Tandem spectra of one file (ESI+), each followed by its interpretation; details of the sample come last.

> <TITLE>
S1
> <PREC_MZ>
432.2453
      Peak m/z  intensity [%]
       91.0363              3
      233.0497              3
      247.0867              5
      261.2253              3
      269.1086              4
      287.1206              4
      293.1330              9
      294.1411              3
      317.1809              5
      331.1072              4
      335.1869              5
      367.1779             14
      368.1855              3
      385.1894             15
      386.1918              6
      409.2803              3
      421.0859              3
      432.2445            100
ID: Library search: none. Formula: undetermined. RT 502 s.

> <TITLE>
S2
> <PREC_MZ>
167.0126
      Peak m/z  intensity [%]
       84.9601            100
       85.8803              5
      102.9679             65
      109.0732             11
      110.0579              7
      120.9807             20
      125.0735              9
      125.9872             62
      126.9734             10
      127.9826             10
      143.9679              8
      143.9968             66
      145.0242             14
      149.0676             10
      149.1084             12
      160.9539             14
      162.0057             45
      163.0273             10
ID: Likely inorganic or metal-containing ion. Estimated probability 0.80. RT 506 s.

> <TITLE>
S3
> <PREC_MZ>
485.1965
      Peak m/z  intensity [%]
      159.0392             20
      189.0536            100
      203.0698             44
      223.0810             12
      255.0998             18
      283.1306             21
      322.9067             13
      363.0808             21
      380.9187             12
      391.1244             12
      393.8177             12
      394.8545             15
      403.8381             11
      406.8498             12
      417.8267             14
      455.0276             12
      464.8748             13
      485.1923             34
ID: Ion formula C30H29O6+; adduct and structure open. A better scan would help confirm this. RT 506 s.

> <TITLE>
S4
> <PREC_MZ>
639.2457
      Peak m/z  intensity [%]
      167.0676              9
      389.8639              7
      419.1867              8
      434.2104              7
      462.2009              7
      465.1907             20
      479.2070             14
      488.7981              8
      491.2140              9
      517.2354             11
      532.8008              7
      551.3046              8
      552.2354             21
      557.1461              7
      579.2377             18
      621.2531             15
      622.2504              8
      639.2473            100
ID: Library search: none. Candidate ion formulas, none certain: C35H35N4O8+ (score 0.10, explains 55%). RT 510 s.

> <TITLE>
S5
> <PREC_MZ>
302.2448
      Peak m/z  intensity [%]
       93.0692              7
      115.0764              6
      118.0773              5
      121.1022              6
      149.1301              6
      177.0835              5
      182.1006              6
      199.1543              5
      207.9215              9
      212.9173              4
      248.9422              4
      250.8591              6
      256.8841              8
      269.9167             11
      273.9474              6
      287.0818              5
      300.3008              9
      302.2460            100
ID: Ion formula probably C18H33NNaO+. RT 518 s.

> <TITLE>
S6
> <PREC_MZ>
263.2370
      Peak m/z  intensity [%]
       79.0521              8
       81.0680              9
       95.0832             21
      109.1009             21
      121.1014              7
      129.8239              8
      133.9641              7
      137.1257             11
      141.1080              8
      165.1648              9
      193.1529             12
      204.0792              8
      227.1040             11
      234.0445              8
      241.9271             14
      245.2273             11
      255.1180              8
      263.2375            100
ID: Ion formula probably C18H31O+. RT 520 s.

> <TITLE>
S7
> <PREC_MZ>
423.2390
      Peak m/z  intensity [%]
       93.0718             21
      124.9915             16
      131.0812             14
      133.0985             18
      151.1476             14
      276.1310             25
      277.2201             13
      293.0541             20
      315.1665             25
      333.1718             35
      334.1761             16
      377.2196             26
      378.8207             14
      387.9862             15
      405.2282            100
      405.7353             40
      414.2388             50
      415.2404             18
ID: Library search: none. Formula: undetermined. Precursor loses H2O to 405.2282. Small ions: 151.1476 C11H19+, 131.0812 C5H11N2O2+. RT 528 s.

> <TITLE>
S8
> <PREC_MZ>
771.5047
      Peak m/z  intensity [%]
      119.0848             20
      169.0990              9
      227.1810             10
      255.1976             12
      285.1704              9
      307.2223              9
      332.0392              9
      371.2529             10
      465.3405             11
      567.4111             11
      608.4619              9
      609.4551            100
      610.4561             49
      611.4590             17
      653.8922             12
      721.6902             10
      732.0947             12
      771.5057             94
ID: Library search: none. Formula: undetermined. Small ions: 119.0848 C9H11+. RT 529 s.

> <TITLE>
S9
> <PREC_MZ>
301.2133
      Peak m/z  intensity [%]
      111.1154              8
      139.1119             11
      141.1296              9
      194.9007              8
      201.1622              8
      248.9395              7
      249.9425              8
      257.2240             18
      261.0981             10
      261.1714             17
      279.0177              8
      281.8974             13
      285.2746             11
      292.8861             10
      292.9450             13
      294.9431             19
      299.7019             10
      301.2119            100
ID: Ion formula C18H30NaO2+; adduct and structure open. Another ion of the same compound would help confirm this. RT 539 s.

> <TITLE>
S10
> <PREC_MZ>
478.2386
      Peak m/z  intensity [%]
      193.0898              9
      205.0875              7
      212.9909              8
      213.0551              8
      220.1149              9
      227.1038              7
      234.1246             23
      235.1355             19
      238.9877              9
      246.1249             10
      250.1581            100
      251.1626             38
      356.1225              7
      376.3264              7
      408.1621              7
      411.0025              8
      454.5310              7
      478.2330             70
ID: Likely siloxane background ion. A better scan would help confirm this. Estimated probability 0.78. RT 543 s.

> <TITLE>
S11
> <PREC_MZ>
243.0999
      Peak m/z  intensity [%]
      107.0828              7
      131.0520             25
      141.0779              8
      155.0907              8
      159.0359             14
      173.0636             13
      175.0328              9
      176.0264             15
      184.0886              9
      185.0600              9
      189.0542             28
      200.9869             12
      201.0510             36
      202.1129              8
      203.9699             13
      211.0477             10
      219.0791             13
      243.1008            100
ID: Ion formula C15H15O3+; adduct and structure open. A better scan would help confirm this. RT 545 s.

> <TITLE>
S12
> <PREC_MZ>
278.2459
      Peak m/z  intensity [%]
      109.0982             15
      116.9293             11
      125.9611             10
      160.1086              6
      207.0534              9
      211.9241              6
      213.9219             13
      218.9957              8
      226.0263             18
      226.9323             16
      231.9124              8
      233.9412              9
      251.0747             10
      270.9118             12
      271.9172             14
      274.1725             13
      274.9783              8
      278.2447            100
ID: Ion formula probably C16H33NNaO+. Another ion of the same compound would help confirm this. RT 547 s.

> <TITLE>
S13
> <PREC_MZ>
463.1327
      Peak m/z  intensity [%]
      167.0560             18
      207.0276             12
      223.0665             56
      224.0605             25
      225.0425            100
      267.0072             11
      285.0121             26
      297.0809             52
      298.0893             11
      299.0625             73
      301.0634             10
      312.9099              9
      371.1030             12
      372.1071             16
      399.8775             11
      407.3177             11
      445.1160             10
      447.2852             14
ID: Likely siloxane background ion. A better scan would help confirm this. Estimated probability 0.93. RT 547 s.

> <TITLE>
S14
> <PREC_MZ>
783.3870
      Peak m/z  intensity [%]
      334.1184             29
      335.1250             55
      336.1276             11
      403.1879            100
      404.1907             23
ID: Ion formula probably C48H56NaO8+. Likely class: Coumarins and derivatives. Estimated probability 0.86. RT 559 s.
Peak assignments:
m/z 334.1184 C21H18O4+•
m/z 335.1250 C19H20NaO4+

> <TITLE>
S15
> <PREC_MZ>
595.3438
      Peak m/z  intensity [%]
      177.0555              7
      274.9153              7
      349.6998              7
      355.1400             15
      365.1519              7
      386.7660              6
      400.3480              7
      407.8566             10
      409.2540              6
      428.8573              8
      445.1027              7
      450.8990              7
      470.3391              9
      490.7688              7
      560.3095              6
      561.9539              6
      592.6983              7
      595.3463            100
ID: Ion formula probably C30H52NaO10+. Another ion of the same compound would help confirm this. RT 580 s.

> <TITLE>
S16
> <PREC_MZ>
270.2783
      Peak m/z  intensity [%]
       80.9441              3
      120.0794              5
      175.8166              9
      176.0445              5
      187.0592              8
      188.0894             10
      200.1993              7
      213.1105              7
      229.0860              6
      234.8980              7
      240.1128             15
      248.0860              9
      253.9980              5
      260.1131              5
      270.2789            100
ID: Ion formula probably C17H36NO+. A better scan would help confirm this. RT 582 s.

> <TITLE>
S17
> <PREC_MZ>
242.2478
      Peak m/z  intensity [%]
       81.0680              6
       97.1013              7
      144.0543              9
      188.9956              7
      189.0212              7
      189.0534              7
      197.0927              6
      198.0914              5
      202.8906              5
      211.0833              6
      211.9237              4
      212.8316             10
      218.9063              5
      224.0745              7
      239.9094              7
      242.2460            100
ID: Ion formula probably C15H32NO+. A better scan would help confirm this. RT 598 s.

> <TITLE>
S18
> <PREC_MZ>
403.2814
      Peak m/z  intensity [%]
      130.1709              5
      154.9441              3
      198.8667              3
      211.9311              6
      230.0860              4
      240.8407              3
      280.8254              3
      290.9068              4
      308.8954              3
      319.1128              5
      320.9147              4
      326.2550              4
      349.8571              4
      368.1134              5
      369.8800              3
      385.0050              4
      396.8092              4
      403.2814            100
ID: Ion formula probably C23H40NaO4+. Another ion of the same compound would help confirm this. RT 608 s.

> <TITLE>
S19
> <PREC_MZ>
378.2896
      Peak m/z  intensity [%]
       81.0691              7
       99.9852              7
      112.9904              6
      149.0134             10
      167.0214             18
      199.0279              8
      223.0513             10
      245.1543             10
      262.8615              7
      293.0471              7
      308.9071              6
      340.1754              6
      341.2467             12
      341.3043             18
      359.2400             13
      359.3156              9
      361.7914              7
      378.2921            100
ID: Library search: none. Formula: undetermined. Small ions: 81.0691 C6H9+. RT 615 s.

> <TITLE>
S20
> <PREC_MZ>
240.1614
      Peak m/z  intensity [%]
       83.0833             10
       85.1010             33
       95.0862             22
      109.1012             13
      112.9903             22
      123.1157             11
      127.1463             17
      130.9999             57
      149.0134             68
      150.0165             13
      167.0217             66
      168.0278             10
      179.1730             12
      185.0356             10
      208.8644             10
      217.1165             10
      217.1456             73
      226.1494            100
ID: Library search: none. Formula: undetermined. Small ions: 109.1012 C8H13+. RT 623 s.

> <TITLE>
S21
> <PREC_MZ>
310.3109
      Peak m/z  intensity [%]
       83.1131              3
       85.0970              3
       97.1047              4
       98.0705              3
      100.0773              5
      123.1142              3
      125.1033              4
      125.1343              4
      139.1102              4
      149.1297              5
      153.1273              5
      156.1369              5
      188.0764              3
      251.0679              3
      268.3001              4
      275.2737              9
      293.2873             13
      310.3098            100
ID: Ion formula probably C20H40NO+. RT 625 s.

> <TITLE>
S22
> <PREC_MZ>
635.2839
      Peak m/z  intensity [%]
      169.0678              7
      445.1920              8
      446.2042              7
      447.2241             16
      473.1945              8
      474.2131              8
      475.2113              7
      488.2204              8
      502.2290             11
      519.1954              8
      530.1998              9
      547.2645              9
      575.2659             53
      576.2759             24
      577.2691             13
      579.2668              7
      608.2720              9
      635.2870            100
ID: Likely formula C37H38N4O6 ([M+H]+, ion C37H39N4O6+). A better scan would help confirm this. Estimated probability 0.83. RT 638 s.
Peak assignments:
m/z 446.2042 C26H28N3O4+
m/z 447.2241 C22H31N4O6+
m/z 474.2131 C28H30N2O5+•
m/z 488.2204 C33H30NO3+
m/z 519.1954 C35H25N3O2+•
m/z 575.2659 C35H35N4O4+
m/z 608.2720 C36H38N3O6+
m/z 635.2870 precursor

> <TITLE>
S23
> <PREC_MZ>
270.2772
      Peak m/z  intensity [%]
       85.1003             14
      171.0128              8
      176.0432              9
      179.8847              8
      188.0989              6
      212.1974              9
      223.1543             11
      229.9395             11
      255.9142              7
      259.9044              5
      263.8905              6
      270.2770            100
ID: Ion formula C17H36NO+; adduct and structure open. A better scan would help confirm this. RT 650 s.

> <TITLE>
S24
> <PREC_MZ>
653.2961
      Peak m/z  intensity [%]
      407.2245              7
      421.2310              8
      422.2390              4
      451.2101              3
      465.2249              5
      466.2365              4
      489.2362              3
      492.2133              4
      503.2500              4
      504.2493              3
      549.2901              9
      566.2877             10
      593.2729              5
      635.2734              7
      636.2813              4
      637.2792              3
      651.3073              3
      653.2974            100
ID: Ion formula probably C37H41N4O7+. Likely class: Tetrapyrroles and derivatives. Estimated probability 0.73. RT 651 s.
Peak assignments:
m/z 407.2245 C29H29NO+•
m/z 421.2310 C22H33N2O6+
m/z 466.2365 C31H32NO3+
m/z 489.2362 C29H33N2O5+
m/z 566.2877 C36H40NO5+
m/z 593.2729 C35H37N4O5+
m/z 637.2792 C37H39N3O7+•
m/z 653.2974 precursor

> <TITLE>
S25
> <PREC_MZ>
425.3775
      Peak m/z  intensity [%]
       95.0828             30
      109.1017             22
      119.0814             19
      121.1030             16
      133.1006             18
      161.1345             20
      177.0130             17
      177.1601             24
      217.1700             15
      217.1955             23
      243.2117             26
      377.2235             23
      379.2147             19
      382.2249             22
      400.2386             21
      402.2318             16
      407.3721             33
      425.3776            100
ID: Ion formula probably C30H49O+. Some main peaks are unassigned, so the spectrum may be mixed. RT 665 s.

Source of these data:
Organism or sample type: Citrus sinensis
Acquired on: maXis 4G
Preparation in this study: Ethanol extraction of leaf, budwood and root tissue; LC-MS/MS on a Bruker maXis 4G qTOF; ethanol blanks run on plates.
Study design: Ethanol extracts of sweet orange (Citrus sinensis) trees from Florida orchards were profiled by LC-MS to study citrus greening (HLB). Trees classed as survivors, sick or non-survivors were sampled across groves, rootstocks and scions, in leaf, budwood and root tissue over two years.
Strain: Hamlin scion
Extract: ethanol
Material: Leaf
Data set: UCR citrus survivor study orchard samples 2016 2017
